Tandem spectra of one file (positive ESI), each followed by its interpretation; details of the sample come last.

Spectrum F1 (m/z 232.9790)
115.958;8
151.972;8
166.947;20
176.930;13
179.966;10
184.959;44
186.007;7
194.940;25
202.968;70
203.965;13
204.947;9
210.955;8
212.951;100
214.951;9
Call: Reads as inorganic or metal-containing ion. (p = 0.80). tR 0.8 min.

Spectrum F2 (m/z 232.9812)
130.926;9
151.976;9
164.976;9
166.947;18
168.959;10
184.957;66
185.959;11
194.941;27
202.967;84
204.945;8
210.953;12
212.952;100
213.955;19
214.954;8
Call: Reads as inorganic or metal-containing ion. (p = 0.80). tR 1.8 min.

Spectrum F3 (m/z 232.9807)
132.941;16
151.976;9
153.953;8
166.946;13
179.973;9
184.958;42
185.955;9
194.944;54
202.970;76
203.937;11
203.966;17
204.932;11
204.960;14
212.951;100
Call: Reads as inorganic or metal-containing ion. (p = 0.80). tR 3.1 min.

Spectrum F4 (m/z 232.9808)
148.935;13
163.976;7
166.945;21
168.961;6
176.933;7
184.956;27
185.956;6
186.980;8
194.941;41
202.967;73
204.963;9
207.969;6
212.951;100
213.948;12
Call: Reads as inorganic or metal-containing ion. (p = 0.80). tR 3.6 min.

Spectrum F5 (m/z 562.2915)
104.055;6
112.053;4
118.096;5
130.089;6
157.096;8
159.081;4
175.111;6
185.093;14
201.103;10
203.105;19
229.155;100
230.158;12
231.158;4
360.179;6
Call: C24H44N5O8S+; most likely C24H43N5O8S as [M+H]+. No structure assigned. (p = 0.87). tR 4.4 min.
Peak formulas, by exact mass: m/z 360.179 C12H30N3O7S+; m/z 229.155 C11H21N2O3+; m/z 185.093 C11H11N3+•; m/z 175.111 C12H15O+; m/z 157.096 C7H13N2O2+; m/z 118.096 C4H12N3O+

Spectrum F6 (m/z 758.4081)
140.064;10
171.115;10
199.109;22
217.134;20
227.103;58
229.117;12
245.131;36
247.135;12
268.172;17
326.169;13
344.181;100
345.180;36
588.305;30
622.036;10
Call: C37H56N7O10+; most likely C37H55N7O10 as [M+H]+. No structure assigned. (p = 0.83). tR 4.7 min.
Chance of each structure for C37H55N7O10 [M+H]+: CC(NC(=O)C(N)C(C)C)C(=O)N1CCCC1C(=O)NC(Cc1ccccc1)C(=O)N1CCCC1C(=O)NC(CCC(=O)O)C(=O)NC(C(=O)O)C(C)C (in silico) 0.22; other 0.78
Peak formulas, by exact mass: m/z 268.172 C7H22N7O4+; m/z 245.131 C19H17+; m/z 229.117 C10H17N2O4+; m/z 227.103 C11H11N6+; m/z 217.134 C13H17N2O+; m/z 199.109 C12H13N3+•

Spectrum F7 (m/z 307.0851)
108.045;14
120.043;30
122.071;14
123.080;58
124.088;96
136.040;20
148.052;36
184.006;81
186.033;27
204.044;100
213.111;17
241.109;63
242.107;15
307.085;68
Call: Composition C13H15N4O3S+; not identified further. (p = 1.00). tR 4.8 min.
Peak formulas, by exact mass: m/z 307.085 C13H15N4O3S+ (precursor); m/z 241.109 C13H13N4O+ (H2O2S lost); m/z 186.033 C6H8N3O2S+ (C7H7NO lost); m/z 184.006 C7H6NO3S+ (C6H9N3 lost); m/z 148.052 C9H8O2+•; m/z 123.080 C8H11O+ (C5H4N4O2S lost); m/z 122.071 C6H8N3+ (C7H7NO3S lost); m/z 120.043 C7H6NO+ (C6H9N3O2S lost)

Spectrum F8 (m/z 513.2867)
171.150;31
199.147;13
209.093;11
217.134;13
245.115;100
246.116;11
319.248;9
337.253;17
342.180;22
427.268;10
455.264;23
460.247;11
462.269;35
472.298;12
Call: Neutral losses: C6H8O6 to 337.253. By mass alone: 171.150 C9H19N2O+. tR 4.9 min.

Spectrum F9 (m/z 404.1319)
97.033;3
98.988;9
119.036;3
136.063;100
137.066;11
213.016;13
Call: Tentatively B-Factor, CCCCOP(=O)(O)OC1C(CO)OC(n2cnc3c(N)ncnc32)C1O or a related isomer (C14H22N5O7P, [M+H]+). (p = 0.51). tR 5.4 min.
Chance of each structure for C14H22N5O7P [M+H]+: B-Factor, CCCCOP(=O)(O)OC1C(CO)OC(n2cnc3c(N)ncnc32)C1O 0.25; other 0.75

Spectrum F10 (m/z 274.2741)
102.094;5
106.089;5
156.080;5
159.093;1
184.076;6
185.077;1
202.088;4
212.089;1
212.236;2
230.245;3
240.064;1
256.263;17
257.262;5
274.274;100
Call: Neutral losses: H2O to 256.263. tR 6.2 min.

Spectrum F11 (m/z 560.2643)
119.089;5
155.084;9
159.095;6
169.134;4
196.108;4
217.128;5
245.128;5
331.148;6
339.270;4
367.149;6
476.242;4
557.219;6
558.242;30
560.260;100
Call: By mass alone: 169.134 C9H17N2O+, 155.084 C12H11+. tR 6.7 min.

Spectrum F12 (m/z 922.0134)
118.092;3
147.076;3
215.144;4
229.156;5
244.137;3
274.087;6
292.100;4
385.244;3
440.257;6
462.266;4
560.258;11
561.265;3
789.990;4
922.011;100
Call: By mass alone: 147.076 C5H11N2O3+. tR 6.8 min.

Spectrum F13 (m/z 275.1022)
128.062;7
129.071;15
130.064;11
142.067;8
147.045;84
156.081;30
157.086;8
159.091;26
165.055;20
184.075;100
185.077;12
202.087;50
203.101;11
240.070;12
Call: By mass alone: 159.091 C10H11N2+, 156.081 C11H10N+. Often a marker: 159.091 (tryptophan immonium); isomers are possible. tR 8.2 min.

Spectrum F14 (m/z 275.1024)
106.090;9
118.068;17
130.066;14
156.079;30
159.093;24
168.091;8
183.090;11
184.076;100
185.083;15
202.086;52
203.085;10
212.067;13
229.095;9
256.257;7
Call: Tentative formulas, best first: C14H15N2O4+ 0.91. If right, neutral C14H14N2O4, [M+H]+. If C14H15N2O4+: fragment formulas: 229.095 C13H13N2O2+, 202.086 C12H12NO2+, 184.076 C12H10NO+, 183.090 C12H11N2+, 156.079 C11H10N+. tR 8.6 min.

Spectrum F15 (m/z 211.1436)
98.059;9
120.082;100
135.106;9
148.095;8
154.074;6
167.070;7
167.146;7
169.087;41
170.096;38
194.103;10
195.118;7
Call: Composition C11H19N2O2+; not identified further. tR 8.8 min.

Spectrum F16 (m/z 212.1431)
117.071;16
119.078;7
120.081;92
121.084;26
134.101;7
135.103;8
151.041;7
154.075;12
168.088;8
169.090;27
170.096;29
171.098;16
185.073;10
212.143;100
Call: Tentatively N-phenyl-4-propan-2-ylaniline, CC(C)c1ccc(Nc2ccccc2)cc1 (C15H17N, [M+H]+). Likely class: Benzene and substituted derivatives. A better scan would help confirm this. (p = 0.51). tR 8.8 min.
Chance of each structure for C15H17N [M+H]+: N-phenyl-4-propan-2-ylaniline, CC(C)c1ccc(Nc2ccccc2)cc1 0.51; other 0.49
Peak formulas, by exact mass: m/z 212.143 C15H18N+ (precursor); m/z 170.096 C12H12N+ (C3H6 lost); m/z 120.081 C8H10N+ (C7H8 lost)

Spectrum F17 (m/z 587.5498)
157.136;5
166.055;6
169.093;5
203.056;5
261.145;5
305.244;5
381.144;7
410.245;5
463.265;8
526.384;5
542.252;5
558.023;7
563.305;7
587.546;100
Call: Best ion formula, uncertain: C36H72N2NaO2+. Another ion of the same compound would help confirm this. tR 9.1 min.

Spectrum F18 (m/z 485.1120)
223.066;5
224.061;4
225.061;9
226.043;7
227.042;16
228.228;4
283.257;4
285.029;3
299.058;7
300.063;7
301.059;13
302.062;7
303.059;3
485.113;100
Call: Best ion formula, uncertain: C23H21F3N2NaO3S+. Another ion of the same compound would help confirm this. (p = 0.89). tR 9.1 min.

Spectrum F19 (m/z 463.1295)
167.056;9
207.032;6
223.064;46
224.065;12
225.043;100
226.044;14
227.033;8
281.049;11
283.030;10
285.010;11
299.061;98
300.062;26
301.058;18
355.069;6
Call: No confident match or formula. tR 9.1 min.

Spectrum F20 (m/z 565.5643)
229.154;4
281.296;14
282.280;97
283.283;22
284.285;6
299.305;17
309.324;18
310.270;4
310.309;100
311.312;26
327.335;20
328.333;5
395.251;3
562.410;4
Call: Likely N-[2-(hexadecanoylamino)ethyl]octadecanamide, CCCCCCCCCCCCCCCCCC(=O)NCCNC(=O)CCCCCCCCCCCCCCC or a close isomer (C36H72N2O2, [M+H]+). (p = 0.72). tR 9.3 min.
Chance of each structure for C36H72N2O2 [M+H]+: N-[2-(hexadecanoylamino)ethyl]octadecanamide, CCCCCCCCCCCCCCCCCC(=O)NCCNC(=O)CCCCCCCCCCCCCCC 0.72; other 0.28
Peak formulas, by exact mass: m/z 327.335 C20H43N2O+; m/z 310.309 C20H40NO+; m/z 309.324 C20H41N2+; m/z 299.305 C18H39N2O+; m/z 282.280 C18H36NO+; m/z 281.296 C18H37N2+

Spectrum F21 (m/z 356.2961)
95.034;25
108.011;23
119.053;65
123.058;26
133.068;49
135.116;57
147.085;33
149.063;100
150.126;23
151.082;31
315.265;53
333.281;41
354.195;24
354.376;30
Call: By mass alone: 135.116 C10H15+, 95.034 C3H3N4+. tR 9.4 min.

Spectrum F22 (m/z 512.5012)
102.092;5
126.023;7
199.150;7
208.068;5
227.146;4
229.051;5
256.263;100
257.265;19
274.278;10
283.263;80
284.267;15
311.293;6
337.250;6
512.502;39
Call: Best ion formula, uncertain: C32H66NO3+. A better scan would help confirm this. (p = 0.88). tR 9.5 min.
Peak formulas, by exact mass: m/z 512.502 C32H66NO3+ (precursor); m/z 311.293 C20H39O2+; m/z 283.263 C18H35O2+; m/z 256.263 C16H34NO+

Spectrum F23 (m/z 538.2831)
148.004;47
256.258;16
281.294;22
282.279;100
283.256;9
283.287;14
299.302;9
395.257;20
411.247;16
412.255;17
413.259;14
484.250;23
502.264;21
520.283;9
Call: Likely Taurocholic acid, CC(CCC(=O)NCCS(=O)(=O)O)C1CCC2C3C(O)CC4CC(O)CCC4(C)C3CC(O)C12C or a close isomer (C26H45NO7S, [M+Na]+). A better scan would help confirm this. (p = 0.74). tR 9.5 min.
Chance of each structure for C26H45NO7S [M+Na]+: CC(CCC(=O)NCCS(=O)(=O)O)C1CCC2C3CC(O)C4CC(O)CCC4(C)C3CC(O)C12C 0.05; Taurocholic acid, CC(CCC(=O)NCCS(=O)(=O)O)C1CCC2C3C(O)CC4CC(O)CCC4(C)C3CC(O)C12C 0.05; other 0.90
Peak formulas, by exact mass: m/z 413.259 C22H39NO4S+•; m/z 282.279 C18H36NO+; m/z 148.004 C2H7NNaO3S+

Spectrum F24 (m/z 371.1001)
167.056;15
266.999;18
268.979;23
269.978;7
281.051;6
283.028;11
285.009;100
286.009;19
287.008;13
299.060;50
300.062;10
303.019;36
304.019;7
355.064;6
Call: Reads as siloxane background ion. (p = 0.95). tR 9.7 min.

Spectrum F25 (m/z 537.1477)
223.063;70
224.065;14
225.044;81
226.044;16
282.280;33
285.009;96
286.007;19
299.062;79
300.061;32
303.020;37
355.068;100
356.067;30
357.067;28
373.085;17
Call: Reads as siloxane background ion. (p = 0.95). tR 9.7 min.

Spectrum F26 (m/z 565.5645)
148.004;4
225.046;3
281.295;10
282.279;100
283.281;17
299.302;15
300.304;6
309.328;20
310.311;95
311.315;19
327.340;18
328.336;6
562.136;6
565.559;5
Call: Best ion formula, uncertain: C36H73N2O2+. The call may need more than this one scan. (p = 0.82). tR 9.7 min.
Chance of each structure for C36H72N2O2 [M+H]+: N-[2-(hexadecanoylamino)ethyl]octadecanamide, CCCCCCCCCCCCCCCCCC(=O)NCCNC(=O)CCCCCCCCCCCCCCC 0.11; CCCCCCCCCCCCCCCC(=O)NCCN(CC)C(=O)CCCCCCCCCCCCCCC (in silico) 0.05; other 0.84
Peak formulas, by exact mass: m/z 565.559 C36H73N2O2+ (precursor); m/z 310.311 C20H40NO+; m/z 282.279 C18H36NO+; m/z 281.295 C18H37N2+

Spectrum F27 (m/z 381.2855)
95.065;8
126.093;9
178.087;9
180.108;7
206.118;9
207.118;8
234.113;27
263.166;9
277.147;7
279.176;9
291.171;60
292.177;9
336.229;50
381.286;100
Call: Best ion formula, uncertain: C20H37N4O3+. A better scan would help confirm this. tR 9.7 min.

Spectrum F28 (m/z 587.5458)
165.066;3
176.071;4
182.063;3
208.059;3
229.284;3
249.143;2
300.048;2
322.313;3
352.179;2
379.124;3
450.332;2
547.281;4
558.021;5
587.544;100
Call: Composition C36H72N2NaO2+; not identified further. Another ion of the same compound would help confirm this. tR 9.8 min.

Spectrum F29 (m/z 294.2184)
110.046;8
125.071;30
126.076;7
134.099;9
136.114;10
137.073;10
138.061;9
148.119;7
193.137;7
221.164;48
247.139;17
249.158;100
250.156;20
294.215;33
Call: Best ion formula, uncertain: C16H28N3O2+. A better scan would help confirm this. (p = 0.65). tR 9.8 min.
Peak formulas, by exact mass: m/z 294.215 C16H28N3O2+ (precursor); m/z 249.158 C14H21N2O2+ (C2H7N lost); m/z 221.164 C13H21N2O+ (C3H7NO lost); m/z 125.071 C6H9N2O+ (C10H19NO lost)

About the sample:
Instrument: maXis
Method: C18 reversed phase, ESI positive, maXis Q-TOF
Run type: blank
Study: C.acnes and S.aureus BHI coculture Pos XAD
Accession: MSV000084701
